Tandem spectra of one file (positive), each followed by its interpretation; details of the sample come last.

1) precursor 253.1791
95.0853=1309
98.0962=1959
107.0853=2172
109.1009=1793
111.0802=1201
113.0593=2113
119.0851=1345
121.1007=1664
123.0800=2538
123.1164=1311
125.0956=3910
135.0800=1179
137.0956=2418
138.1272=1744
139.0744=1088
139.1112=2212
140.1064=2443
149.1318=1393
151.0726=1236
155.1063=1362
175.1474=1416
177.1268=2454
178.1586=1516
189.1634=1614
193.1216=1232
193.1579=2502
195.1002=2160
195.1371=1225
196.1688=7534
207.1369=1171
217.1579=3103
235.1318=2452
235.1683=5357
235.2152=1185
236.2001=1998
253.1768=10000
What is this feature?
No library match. Formula: undetermined. Precursor loses H2O to 235.1683, 2 H2O to 217.1579, C2H4O2 to 193.1579, CH2O2 + H2O to 189.1634. Small ions: 149.1318 C11H17+, 123.1164 C9H15+, 121.1007 C9H13+, 119.0851 C9H11+, 109.1009 C8H13+, 107.0853 C8H11+, 95.0853 C7H11+. RT = 6.1 min

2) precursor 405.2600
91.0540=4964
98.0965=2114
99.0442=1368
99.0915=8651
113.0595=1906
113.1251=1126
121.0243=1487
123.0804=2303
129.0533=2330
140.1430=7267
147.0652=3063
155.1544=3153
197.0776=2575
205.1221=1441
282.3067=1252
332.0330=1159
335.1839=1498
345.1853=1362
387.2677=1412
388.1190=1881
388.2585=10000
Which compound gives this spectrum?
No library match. Formula: undetermined. Small ions: 155.1544 C9H19N2+, 140.1430 C9H18N+, 99.0915 C5H11N2+, 98.0965 C6H12N+, 91.0540 C7H7+. Often a marker: 91.0540 (benzyl or tropylium); isomers are possible. RT = 6.0 min

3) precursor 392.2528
97.0650=225
102.1277=269
107.0858=244
123.0795=221
123.1161=321
140.1429=1022 <C9H18N+>
149.0596=282
233.1504=1178 <C10H21N2O4+>
277.1773=371
279.1926=544
290.2046=335
292.2013=2871 <C16H26N3O2+>
293.2046=8853
308.2159=987
309.2178=984 <C17H29N2O3+>
315.2280=312
320.2225=743 <C19H30NO3+>
323.2179=4377 <C17H29N3O3+•>
333.2040=241
335.1827=355
348.2271=10000 <C19H30N3O3+>
351.2086=395
361.4167=210
374.2576=242
375.2680=856
What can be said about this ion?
Best ion formula, uncertain: C21H34N3O4+. Estimated probability 0.51. RT = 6.4 min

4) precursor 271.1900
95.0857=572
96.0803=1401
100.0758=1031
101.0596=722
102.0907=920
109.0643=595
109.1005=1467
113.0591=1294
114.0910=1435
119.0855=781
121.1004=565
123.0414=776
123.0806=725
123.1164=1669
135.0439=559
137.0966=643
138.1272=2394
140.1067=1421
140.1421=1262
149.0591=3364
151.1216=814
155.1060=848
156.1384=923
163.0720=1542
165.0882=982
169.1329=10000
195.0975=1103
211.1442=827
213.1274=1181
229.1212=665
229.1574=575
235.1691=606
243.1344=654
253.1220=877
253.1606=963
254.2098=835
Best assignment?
Best ion formula, uncertain: C15H27O4+. A better scan would help confirm this. RT = 6.0 min

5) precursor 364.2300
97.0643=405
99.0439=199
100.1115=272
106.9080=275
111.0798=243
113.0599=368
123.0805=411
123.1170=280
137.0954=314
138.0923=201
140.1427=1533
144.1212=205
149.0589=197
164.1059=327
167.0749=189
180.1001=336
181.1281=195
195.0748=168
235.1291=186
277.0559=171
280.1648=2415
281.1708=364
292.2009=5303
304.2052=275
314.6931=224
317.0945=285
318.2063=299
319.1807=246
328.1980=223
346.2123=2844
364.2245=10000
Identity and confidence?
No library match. Formula: undetermined. Small ions: 140.1427 C9H18N+, 123.1170 C9H15+, 113.0599 C6H9O2+, 100.1115 C6H14N+. RT = 6.0 min

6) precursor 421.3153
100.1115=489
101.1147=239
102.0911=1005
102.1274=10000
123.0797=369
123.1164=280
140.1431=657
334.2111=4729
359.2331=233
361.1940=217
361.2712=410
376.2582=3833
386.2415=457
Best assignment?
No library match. Formula candidates: C23H41N4O3+ (72% of fragment height). Precursor loses C2H7N to 376.2582. Small ions: 140.1431 C9H18N+, 102.1274 C6H16N+. RT = 6.1 min

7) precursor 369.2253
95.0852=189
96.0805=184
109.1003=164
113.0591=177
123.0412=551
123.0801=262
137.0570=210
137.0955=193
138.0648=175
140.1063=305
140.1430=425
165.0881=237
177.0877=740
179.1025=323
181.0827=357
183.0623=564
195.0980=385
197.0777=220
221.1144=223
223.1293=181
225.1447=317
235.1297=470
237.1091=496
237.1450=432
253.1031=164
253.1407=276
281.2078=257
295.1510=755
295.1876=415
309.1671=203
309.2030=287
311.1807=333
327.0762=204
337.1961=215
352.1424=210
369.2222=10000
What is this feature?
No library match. Formula: undetermined. Small ions: 140.1430 C9H18N+, 109.1003 C8H13+, 96.0805 C6H10N+, 95.0852 C7H11+. RT = 6.3 min

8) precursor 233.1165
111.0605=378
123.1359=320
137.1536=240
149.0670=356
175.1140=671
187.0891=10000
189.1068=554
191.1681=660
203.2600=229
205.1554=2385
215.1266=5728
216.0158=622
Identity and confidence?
Ion formula C14H17O3+; adduct and structure open. A better scan would help confirm this. Some main peaks are unassigned, so the spectrum may be mixed. RT = 5.8 min

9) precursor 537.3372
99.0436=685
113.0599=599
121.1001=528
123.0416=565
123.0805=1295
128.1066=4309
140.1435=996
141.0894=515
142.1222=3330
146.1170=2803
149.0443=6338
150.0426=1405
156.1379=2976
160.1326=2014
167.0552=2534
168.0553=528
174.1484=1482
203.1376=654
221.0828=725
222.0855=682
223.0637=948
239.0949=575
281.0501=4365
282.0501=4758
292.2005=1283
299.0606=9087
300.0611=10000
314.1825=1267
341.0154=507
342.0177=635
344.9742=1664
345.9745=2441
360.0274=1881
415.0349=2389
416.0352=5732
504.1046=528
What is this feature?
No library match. Formula: undetermined. Small ions: 140.1435 C9H18N+, 113.0599 C6H9O2+. RT = 6.4 min

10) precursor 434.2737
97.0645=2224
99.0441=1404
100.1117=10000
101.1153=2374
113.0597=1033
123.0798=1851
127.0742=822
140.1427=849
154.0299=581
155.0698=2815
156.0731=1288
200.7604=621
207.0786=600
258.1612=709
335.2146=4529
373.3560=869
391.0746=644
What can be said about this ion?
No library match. Formula: undetermined. Small ions: 140.1427 C9H18N+, 100.1117 C6H14N+. RT = 5.9 min

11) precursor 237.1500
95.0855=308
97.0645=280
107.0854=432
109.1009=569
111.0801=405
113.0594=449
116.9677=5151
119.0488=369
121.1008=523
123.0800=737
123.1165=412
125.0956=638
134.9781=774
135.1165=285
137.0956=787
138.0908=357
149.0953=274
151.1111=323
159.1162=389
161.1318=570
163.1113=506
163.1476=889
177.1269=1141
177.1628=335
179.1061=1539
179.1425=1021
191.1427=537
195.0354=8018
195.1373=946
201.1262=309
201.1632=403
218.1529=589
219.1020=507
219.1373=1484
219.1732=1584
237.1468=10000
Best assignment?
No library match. Formula: undetermined. Small ions: 161.1318 C12H17+, 123.1165 C9H15+, 121.1008 C9H13+, 109.1009 C8H13+, 107.0854 C8H11+. RT = 6.0 min

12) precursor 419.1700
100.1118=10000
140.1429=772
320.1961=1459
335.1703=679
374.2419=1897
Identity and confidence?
Best ion formula, uncertain: C22H27O8+. This ion alone may not settle the call. Some main peaks are unassigned, so the spectrum may be mixed. RT = 6.1 min

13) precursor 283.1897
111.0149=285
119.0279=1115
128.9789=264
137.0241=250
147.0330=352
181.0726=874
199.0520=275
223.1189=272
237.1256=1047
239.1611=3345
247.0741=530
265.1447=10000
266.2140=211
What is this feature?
Best ion formula, uncertain: C16H27O4+. A better scan would help confirm this. Some main peaks are unassigned, so the spectrum may be mixed. RT = 6.4 min

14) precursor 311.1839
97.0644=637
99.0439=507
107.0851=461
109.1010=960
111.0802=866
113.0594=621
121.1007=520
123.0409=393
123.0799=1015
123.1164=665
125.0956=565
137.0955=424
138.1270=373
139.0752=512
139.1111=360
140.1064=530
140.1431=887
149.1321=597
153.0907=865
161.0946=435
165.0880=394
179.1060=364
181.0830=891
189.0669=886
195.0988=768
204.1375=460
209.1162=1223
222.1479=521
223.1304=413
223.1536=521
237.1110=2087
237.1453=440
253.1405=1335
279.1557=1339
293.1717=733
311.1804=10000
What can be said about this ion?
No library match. Formula: undetermined. Precursor loses C6H10O5 to 149.1321. Small ions: 149.1321 C11H17+, 140.1431 C9H18N+, 138.1270 C9H16N+, 123.1164 C9H15+, 121.1007 C9H13+, 109.1010 C8H13+, 107.0851 C8H11+. RT = 6.0 min

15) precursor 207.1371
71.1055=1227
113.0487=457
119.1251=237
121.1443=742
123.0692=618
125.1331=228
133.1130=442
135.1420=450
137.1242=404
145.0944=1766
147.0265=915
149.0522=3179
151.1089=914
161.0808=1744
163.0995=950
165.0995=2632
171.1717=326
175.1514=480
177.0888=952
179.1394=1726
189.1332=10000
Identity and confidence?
Ion formula C13H19O2+; adduct and structure open. A better scan would help confirm this. Some main peaks are unassigned, so the spectrum may be mixed. RT = 5.9 min

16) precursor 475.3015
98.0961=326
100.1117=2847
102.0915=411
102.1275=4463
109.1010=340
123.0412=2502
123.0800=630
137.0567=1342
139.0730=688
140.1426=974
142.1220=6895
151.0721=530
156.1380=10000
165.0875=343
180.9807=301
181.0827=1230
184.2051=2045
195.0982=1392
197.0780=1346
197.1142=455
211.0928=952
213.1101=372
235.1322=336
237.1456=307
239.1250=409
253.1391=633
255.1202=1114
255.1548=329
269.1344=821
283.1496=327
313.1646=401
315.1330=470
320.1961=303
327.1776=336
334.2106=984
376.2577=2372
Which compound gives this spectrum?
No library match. Formula: undetermined. Small ions: 140.1426 C9H18N+, 102.1275 C6H16N+, 100.1117 C6H14N+. RT = 6.1 min

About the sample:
Organism: Homo sapiens
Mass spectrometer: LTQ Orbitrap Velos
Study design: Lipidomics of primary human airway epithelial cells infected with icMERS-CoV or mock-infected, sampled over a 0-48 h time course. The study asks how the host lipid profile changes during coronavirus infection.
This injection: treatment: mock infection; method: lipidomics LC-MS/MS positive mode, HSS T3 column, LTQ Orbitrap Velos; material: primary human airway epithelial cells; time: 36 h
Dataset: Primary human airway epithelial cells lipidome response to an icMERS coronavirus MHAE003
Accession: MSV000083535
